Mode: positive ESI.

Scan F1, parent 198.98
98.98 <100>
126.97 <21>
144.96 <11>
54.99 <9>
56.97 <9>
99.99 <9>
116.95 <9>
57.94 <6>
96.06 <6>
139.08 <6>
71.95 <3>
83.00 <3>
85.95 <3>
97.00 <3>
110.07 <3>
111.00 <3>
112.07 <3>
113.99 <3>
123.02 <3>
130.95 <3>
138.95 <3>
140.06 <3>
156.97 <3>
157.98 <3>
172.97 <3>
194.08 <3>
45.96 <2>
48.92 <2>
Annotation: Reads as inorganic or metal-containing ion. This scan alone may not settle the call. (p = 0.75). Retention 4.4 min.

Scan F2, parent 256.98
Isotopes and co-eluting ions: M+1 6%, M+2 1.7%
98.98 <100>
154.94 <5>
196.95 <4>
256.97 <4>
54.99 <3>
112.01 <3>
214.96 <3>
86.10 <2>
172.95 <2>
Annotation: Reads as inorganic or metal-containing ion. (p = 0.80). Retention 4.4 min.

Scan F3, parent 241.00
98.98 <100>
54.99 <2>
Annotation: Reads as inorganic or metal-containing ion. (p = 0.80). Retention 4.4 min.

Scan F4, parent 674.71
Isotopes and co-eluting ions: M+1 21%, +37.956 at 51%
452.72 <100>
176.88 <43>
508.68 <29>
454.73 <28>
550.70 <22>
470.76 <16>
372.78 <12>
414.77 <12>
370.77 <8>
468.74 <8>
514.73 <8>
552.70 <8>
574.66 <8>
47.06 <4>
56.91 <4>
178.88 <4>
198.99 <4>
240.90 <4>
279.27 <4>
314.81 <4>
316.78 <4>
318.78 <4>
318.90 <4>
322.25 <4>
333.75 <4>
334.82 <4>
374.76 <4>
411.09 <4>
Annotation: Reads as inorganic or metal-containing ion. This scan alone may not settle the call. (p = 0.78). Retention 5.0 min.

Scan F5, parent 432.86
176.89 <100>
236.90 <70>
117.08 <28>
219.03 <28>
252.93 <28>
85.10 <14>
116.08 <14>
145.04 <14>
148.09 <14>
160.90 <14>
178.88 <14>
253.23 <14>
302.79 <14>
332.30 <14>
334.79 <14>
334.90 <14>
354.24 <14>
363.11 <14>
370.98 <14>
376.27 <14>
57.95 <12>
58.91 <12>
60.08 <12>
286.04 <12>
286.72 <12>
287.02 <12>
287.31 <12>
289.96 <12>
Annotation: Reads as inorganic or metal-containing ion. This scan alone may not settle the call. (p = 0.61). Retention 5.0 min.

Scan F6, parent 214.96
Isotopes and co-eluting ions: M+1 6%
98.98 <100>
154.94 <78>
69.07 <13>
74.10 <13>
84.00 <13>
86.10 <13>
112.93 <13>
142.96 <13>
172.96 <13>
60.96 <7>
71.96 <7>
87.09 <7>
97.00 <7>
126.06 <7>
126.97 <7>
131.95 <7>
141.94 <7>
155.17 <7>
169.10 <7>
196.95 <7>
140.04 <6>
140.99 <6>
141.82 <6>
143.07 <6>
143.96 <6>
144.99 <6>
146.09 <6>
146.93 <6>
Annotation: Reads as inorganic or metal-containing ion. This scan alone may not settle the call. (p = 0.77). Retention 4.2 min.

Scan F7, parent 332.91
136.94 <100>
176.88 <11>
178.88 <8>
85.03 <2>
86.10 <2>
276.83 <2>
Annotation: Reads as inorganic or metal-containing ion. This scan alone may not settle the call. (p = 0.65). Retention 5.0 min.

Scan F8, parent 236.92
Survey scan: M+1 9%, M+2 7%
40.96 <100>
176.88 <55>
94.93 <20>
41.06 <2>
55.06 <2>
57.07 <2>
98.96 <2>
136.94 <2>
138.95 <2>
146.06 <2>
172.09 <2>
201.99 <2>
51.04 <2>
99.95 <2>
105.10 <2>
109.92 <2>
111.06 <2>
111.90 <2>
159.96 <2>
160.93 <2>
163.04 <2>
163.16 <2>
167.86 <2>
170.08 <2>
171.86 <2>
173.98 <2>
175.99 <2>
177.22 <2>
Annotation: Reads as inorganic or metal-containing ion. (p = 0.80). Retention 5.0 min.

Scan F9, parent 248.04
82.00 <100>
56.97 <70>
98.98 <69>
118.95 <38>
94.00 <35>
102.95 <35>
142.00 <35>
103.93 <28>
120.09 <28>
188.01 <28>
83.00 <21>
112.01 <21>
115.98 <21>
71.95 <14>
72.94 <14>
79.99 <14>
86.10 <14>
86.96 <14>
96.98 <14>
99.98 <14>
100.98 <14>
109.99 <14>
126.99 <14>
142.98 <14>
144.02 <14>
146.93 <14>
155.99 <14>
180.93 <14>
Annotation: Reads as inorganic or metal-containing ion. This scan alone may not settle the call. (p = 0.75). Retention 4.3 min.

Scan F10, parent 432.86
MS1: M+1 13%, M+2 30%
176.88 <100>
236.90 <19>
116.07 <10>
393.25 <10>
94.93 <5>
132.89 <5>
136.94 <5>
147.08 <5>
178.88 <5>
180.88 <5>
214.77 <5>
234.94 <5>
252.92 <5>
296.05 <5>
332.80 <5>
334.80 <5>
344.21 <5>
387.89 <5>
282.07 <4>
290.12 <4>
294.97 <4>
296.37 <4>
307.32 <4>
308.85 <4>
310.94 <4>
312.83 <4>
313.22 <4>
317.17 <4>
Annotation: Reads as inorganic or metal-containing ion. This scan alone may not settle the call. (p = 0.78). Retention 5.0 min.

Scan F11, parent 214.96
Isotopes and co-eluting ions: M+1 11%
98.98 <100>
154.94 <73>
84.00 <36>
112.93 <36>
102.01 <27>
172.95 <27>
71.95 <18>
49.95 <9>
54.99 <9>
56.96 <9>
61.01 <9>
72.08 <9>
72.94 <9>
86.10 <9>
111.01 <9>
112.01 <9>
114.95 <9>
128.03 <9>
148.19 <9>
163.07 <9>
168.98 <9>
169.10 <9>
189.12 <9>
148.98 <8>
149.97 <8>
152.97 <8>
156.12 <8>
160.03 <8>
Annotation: Reads as inorganic or metal-containing ion. This scan alone may not settle the call. (p = 0.78). Retention 4.4 min.

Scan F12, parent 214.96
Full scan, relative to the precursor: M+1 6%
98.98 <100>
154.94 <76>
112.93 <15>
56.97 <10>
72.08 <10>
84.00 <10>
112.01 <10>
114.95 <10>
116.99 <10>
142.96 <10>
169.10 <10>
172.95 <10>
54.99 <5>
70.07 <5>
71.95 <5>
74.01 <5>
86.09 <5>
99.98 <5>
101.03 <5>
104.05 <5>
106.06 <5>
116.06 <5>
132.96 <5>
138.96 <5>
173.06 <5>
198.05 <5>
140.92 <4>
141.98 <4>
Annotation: Reads as inorganic or metal-containing ion. This scan alone may not settle the call. (p = 0.76). Retention 4.4 min.

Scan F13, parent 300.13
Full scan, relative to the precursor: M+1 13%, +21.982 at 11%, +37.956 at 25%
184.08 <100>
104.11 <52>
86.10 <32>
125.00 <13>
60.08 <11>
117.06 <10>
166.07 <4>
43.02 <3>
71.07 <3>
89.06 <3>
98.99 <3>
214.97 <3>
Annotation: Best ion formula, uncertain: C9H23N3O6P+. Retention 4.9 min.

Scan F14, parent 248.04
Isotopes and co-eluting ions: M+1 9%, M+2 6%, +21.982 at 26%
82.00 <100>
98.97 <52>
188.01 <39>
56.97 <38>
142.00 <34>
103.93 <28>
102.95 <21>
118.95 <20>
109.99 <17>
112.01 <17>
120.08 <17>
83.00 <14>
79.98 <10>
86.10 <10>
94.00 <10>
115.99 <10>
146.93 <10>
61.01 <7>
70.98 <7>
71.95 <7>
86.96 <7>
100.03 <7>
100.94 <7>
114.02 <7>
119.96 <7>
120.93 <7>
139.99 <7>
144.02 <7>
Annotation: Reads as inorganic or metal-containing ion. This scan alone may not settle the call. (p = 0.78). Retention 4.4 min.

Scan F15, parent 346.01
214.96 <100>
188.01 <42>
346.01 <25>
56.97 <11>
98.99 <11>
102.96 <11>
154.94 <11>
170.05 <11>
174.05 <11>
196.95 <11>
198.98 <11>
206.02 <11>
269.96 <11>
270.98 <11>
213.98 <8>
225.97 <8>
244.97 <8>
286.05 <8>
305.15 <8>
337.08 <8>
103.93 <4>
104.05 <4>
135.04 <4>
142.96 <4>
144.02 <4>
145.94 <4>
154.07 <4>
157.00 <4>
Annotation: Reads as inorganic or metal-containing ion. This scan alone may not settle the call. (p = 0.70). Retention 4.3 min.

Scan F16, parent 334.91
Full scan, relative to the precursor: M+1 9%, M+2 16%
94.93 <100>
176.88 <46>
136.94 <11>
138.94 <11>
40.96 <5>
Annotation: Reads as inorganic or metal-containing ion. (p = 0.80). Retention 5.0 min.

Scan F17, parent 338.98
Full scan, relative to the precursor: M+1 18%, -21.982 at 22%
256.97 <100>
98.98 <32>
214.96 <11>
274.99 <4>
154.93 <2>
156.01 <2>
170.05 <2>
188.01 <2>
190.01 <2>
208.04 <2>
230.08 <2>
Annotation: Reads as inorganic or metal-containing ion. (p = 0.80). Retention 4.3 min.

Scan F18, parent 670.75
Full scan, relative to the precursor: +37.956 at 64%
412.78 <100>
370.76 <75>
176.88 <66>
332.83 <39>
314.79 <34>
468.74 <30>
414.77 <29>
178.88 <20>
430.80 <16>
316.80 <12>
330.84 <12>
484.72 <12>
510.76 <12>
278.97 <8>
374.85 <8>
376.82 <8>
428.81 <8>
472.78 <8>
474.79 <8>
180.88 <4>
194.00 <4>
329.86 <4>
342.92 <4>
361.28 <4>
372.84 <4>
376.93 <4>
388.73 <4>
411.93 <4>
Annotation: Reads as inorganic or metal-containing ion. This scan alone may not settle the call. (p = 0.78). Retention 5.0 min.

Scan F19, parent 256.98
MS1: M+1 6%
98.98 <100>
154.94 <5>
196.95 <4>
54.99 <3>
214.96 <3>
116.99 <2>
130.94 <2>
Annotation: Reads as inorganic or metal-containing ion. (p = 0.80). Retention 4.4 min.

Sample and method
Species: Homo sapiens
Acquired on: ABI Sciex 6600 TripleTOF
Genotype: YEATS5 knockdown
Material: breast cancer cells
Strain: MCF-7
This injection: chromatography: Reversed phase; ACQUITY UPLC BEH Amide (100 x 2.1mm,1.7um); sample source: MCF-7 cell
Project: Untargeted metabolomic profile in control and YEATS4 knockdown MCF-7 cells
